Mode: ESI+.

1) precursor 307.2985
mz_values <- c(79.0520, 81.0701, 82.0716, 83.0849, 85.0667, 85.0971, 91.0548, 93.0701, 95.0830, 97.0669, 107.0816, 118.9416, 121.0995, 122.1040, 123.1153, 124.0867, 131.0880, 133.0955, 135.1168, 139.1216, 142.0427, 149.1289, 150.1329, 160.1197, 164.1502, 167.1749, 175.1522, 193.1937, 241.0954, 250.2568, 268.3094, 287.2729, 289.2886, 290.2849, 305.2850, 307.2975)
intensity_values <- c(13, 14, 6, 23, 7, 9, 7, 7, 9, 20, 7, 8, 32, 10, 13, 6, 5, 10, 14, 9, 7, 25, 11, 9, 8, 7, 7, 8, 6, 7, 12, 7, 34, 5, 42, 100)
Tentative composition C21H39O+. Eluted at 430 s.

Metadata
Species: Homo sapiens
Instrument: maXis
Study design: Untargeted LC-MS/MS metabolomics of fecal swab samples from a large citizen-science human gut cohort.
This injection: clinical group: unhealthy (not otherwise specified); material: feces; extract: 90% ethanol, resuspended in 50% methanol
Title: AmericanGut3K dataset
